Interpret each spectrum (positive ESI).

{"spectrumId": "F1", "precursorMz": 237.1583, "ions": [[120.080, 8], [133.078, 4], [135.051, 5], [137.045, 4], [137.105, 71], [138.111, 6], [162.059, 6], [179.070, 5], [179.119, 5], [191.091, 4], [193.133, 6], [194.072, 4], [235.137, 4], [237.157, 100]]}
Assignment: Ion formula probably C13H21N2O2+. A better scan would help confirm this. Observed at 78 s.

{"spectrumId": "F2", "precursorMz": 265.0780, "ions": [[100.073, 10], [103.053, 9], [120.079, 100], [121.081, 10], [131.047, 4], [166.085, 17, "C9H12NO2+ (CH2NNaO3 lost)"], [186.072, 3], [204.087, 7]]}
Assignment: Ion formula probably C10H14N2NaO5+. Another ion of the same compound would help confirm this. (p = 0.63). Observed at 35 s.

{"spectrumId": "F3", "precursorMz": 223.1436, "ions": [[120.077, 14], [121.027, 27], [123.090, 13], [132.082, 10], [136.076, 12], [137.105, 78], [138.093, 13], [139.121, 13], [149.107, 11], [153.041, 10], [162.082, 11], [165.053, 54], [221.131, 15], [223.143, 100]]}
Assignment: Ion formula probably C12H19N2O2+. Much of the strong signal is not assigned to this ion. Observed at 47 s.

{"spectrumId": "F4", "precursorMz": 281.0986, "ions": [[100.039, 8, "C4H6NO2+"], [114.065, 8, "C4H8N3O+"], [119.036, 5], [126.050, 5], [136.059, 100, "C4H10NO4+"], [137.058, 8], [138.054, 4, "C7H8NO2+"], [140.074, 5], [149.009, 7], [162.039, 48, "C6H4N5O+"], [163.050, 6, "C8H7N2O2+"], [186.071, 15], [195.113, 10], [240.072, 6, "C8H10N5O4+ (C2H3N lost)"]]}
Assignment: Likely formula C10H12N6O4 ([M+H]+, ion C10H13N6O4+). A better scan would help confirm this. (p = 0.70). Observed at 60 s.
Candidates for C10H12N6O4 [M+H]+, with the chance of each: 3-hydroxy-2-(7H-purin-6-ylcarbamoylamino)butanoic acid, CC(O)C(NC(=O)Nc1ncnc2nc[nH]c12)C(=O)O (0.40); other (0.60)

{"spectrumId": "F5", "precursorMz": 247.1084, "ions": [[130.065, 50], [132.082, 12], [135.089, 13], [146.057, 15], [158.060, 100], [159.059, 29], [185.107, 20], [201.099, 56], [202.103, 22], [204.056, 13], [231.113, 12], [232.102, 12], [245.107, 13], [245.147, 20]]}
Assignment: Ion formula probably C13H15N2O3+. Observed at 44 s.

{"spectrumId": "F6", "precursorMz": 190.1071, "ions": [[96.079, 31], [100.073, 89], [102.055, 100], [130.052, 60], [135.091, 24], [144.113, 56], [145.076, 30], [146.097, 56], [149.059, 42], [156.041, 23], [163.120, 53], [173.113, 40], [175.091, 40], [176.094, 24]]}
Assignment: Ion formula probably C8H16NO4+. Much of the strong signal is not assigned to this ion. Observed at 30 s.

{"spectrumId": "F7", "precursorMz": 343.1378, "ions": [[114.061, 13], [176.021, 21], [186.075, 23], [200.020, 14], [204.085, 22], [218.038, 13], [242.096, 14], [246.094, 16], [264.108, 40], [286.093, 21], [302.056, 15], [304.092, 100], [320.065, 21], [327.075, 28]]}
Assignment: Ion formula probably C17H19N4O4+. A better scan would help confirm this. Observed at 57 s.

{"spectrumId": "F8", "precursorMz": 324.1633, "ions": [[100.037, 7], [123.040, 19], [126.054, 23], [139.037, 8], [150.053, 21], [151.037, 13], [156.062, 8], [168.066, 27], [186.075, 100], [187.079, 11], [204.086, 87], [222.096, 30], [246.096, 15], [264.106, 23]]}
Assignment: No annotation. Observed at 53 s.

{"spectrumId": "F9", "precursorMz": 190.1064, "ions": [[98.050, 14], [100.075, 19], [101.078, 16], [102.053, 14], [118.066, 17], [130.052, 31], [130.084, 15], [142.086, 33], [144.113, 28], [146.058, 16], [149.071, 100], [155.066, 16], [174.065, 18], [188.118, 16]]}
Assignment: Ion formula probably C8H16NO4+. A better scan would help confirm this. Much of the strong signal is not assigned to this ion. Observed at 38 s.

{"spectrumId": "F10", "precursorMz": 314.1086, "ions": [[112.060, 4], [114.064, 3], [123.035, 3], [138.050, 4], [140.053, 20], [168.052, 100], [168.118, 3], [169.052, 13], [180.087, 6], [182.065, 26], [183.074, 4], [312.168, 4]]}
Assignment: [M+H]+ of C11H15N5O6; a weak lead is COC1C(O)C(CO)OC1n1c(=O)[nH]c2c(=O)[nH]c(N)nc21 or something close to it. Likely class: Purine nucleosides. (p = 0.51). Observed at 37 s.
Candidates for C11H15N5O6 [M+H]+, with the chance of each: CC1(O)C(O)C(CO)OC1n1c(=O)[nH]c2c(=O)[nH]c(N)nc21 (0.11); COC1C(O)C(CO)OC1n1c(=O)[nH]c2c(=O)[nH]c(N)nc21 (0.04); COCC1OC(n2c(=O)[nH]c3c(=O)[nH]c(N)nc32)C(O)C1O (0.04); other (0.81)

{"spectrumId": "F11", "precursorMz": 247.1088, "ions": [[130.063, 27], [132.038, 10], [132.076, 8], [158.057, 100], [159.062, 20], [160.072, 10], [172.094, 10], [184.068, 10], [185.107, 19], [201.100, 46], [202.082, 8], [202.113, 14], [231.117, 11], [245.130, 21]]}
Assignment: Composition C13H15N2O3+; not identified further. A better scan would help confirm this. Much of the strong signal is not assigned to this ion. Observed at 45 s.

{"spectrumId": "F12", "precursorMz": 281.0984, "ions": [[119.033, 14], [136.059, 100, "C4H10NO4+"], [137.054, 6, "C3H9N2O4+"], [137.072, 7], [138.064, 7], [149.019, 6], [162.040, 75, "C6H4N5O+"], [163.045, 8], [186.071, 9], [195.111, 7], [203.069, 6], [204.082, 11], [219.085, 9], [224.019, 5]]}
Assignment: [M+H]+ of C10H12N6O4; best candidate, uncertain: 3-hydroxy-2-(7H-purin-6-ylcarbamoylamino)butanoic acid, CC(O)C(NC(=O)Nc1ncnc2nc[nH]c12)C(=O)O. A better scan would help confirm this. (p = 0.50). Observed at 63 s.
Candidates for C10H12N6O4 [M+H]+, with the chance of each: 3-hydroxy-2-(7H-purin-6-ylcarbamoylamino)butanoic acid, CC(O)C(NC(=O)Nc1ncnc2nc[nH]c12)C(=O)O (0.50); other (0.50)

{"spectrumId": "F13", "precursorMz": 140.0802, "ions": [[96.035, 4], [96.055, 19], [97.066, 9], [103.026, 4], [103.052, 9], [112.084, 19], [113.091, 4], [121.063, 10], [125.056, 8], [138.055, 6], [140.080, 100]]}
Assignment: Ion formula probably C6H10N3O+. May be an in-source fragment. Observed at 25 s.

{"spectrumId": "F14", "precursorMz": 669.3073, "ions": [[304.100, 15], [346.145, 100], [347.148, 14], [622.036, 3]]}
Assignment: Candidate ion formulas, none certain: C33H49O14+, score 0.12. Observed at 69 s.

{"spectrumId": "F15", "precursorMz": 229.1538, "ions": [[100.073, 8], [112.048, 4], [114.065, 30], [114.091, 6, "C6H12NO+"], [118.088, 8], [132.100, 7, "C6H14NO2+ (C5H7NO lost)"], [137.106, 4, "C8H13N2+ (C3H8O3 lost)"], [142.084, 83, "C7H12NO2+ (C4H9NO lost)"], [143.091, 7], [165.098, 7], [183.111, 13, "C9H15N2O2+ (C2H6O lost)"], [211.142, 5, "C11H19N2O2+ (H2O lost)"], [227.130, 8], [229.154, 100, "precursor"]]}
Assignment: Ion formula probably C11H21N2O3+. (p = 0.57). Observed at 26 s.

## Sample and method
Source given for the study: animalia
MS platform: maXis
Preparation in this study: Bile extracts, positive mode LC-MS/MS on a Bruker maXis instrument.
Method: positive mode LC-MS/MS, maXis
Material: bile
Title: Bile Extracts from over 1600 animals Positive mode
